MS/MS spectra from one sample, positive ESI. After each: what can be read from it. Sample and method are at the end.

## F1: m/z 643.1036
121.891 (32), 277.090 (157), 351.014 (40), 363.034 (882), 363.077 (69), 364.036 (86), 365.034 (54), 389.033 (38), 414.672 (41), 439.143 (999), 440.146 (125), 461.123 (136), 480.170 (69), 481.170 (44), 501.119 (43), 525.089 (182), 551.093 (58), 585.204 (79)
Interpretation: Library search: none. Candidate ion formulas, none certain: C20H29N4O16P2+ (score 0.29, explains 85%). Elutes at 61 s.

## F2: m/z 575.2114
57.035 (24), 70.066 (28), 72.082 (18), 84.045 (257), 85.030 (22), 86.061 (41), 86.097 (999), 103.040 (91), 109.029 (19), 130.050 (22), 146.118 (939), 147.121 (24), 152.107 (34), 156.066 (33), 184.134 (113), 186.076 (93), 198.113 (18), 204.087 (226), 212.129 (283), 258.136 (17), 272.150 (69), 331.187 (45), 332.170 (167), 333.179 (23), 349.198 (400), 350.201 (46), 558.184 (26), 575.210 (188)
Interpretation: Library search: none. Candidate ion formulas, none certain: C28H32N4NaO8+ (score 0.13, explains 91%). By mass alone: 103.040 C4H7O3+, 86.097 C5H12N+, 84.045 C4H6NO+. Possible markers: 86.097 (leucine or isoleucine immonium), 84.045 (glutamate or glutamine fragment). Elutes at 226 s.

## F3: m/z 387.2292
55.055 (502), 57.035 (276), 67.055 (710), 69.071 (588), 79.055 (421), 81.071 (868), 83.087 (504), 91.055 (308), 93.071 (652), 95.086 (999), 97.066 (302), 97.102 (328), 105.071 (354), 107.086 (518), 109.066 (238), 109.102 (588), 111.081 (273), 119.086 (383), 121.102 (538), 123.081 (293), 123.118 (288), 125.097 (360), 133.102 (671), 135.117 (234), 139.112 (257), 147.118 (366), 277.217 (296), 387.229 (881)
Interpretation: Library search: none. No confident formula. By mass alone: 147.118 C11H15+, 119.086 C9H11+, 111.081 C7H11O+, 109.102 C8H13+, 109.066 C7H9O+, 107.086 C8H11+, 105.071 C8H9+, 97.102 C7H13+, 97.066 C6H9O+, 95.086 C7H11+, 93.071 C7H9+, 91.055 C7H7+, 83.087 C6H11+, 81.071 C6H9+, 79.055 C6H7+. Possible markers: 91.055 (benzyl or tropylium). Elutes at 475 s.

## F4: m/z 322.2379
81.071 (11, C6H9+), 109.066 (9, C7H9O+), 122.061 (6), 136.076 (7), 179.131 (8), 262.218 (17, C17H28NO+ (loss of C2H4O2)), 290.213 (217, C18H28NO2+ (loss of CH4O)), 291.217 (34), 322.239 (999, precursor)
Interpretation: [M+H]+ of C19H31NO3; a weak lead is methyl 12-(5-hydroxy-6-methyl-2-pyridinyl)dodecanoate, COC(=O)CCCCCCCCCCCc1ccc(O)c(C)n1 or something close to it. Elutes at 478 s.
Possible structures for C19H31NO3 [M+H]+ (probability): 0.27 methyl 12-(5-hydroxy-6-methyl-2-pyridinyl)dodecanoate, COC(=O)CCCCCCCCCCCc1ccc(O)c(C)n1; 0.73 other

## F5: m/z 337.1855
57.034 (280, C3H5O+), 59.050 (593, C3H7O+), 67.055 (203, C5H7+), 81.034 (212, C5H5O+), 81.071 (324, C6H9+), 83.050 (245, C5H7O+), 85.029 (586, C4H5O2+), 87.045 (380, C4H7O2+), 93.071 (229, C7H9+), 95.086 (317, C7H11+), 97.065 (257, C6H9O+), 99.045 (459, C5H7O2+), 101.060 (797, C5H9O2+), 107.086 (231, C8H11+), 109.065 (206, C7H9O+), 109.102 (323, C8H13+), 111.045 (195, C6H7O2+), 113.060 (638, C6H9O2+), 121.102 (364), 123.081 (409), 127.039 (223, C6H7O3+), 139.075 (240), 143.070 (999, C7H11O3+), 167.070 (288), 168.102 (544), 185.081 (248), 222.113 (437), 320.222 (200)
Interpretation: C15H29O8+; most likely C15H28O8 as [M+H]+. No structure assigned. Elutes at 490 s.

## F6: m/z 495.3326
55.019 (151, C3H3O+), 55.055 (330, C4H7+), 59.050 (147, C3H7O+), 67.055 (310, C5H7+), 69.071 (242, C5H9+), 81.071 (463, C6H9+), 83.050 (138, C5H7O+), 83.087 (370, C6H11+), 93.071 (249, C7H9+), 95.086 (461, C7H11+), 97.066 (201, C6H9O+), 97.102 (617, C7H13+), 101.060 (140, C5H9O2+), 107.087 (317, C8H11+), 109.066 (170, C7H9O+), 109.102 (352, C8H13+), 119.087 (140, C9H11+), 121.102 (260), 123.081 (244), 125.097 (999), 135.081 (149, C9H11O+), 135.117 (255), 141.128 (198, C9H17O+), 155.108 (388, C9H15O2+), 189.113 (304, C9H17O4+), 227.129 (316, C12H19O4+), 251.202 (382, C16H27O2+), 495.334 (514, precursor)
Interpretation: Tentative composition C28H47O7+. Elutes at 516 s.

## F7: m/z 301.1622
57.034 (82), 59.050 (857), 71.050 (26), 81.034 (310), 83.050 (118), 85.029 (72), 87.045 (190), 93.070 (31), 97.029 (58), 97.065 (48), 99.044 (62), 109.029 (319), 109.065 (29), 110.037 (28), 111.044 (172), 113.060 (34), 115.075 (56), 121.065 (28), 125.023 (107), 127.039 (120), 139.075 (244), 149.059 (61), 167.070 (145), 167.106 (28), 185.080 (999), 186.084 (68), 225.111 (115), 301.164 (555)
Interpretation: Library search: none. No confident formula. By mass alone: 87.045 C4H7O2+, 85.029 C4H5O2+, 83.050 C5H7O+, 81.034 C5H5O+, 59.050 C3H7O+, 57.034 C3H5O+. Elutes at 527 s.

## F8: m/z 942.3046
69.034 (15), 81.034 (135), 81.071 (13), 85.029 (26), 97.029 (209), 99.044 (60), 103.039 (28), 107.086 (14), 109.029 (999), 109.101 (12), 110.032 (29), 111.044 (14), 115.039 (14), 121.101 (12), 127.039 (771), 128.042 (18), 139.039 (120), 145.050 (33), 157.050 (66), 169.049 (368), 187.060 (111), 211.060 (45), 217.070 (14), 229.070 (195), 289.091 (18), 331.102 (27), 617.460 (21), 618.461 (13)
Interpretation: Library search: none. No confident formula. By mass alone: 97.029 C5H5O2+, 81.034 C5H5O+. Elutes at 531 s.

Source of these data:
Source given for the study: environmental samples
Preparation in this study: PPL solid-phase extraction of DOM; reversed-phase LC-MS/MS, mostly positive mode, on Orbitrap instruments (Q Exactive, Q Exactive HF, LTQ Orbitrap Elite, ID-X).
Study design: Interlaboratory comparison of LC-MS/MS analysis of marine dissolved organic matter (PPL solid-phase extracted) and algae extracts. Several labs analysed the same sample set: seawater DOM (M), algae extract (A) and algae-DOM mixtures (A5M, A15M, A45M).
This injection: material: algae extract; method: laboratory 12; extract: PPL solid-phase extraction
Data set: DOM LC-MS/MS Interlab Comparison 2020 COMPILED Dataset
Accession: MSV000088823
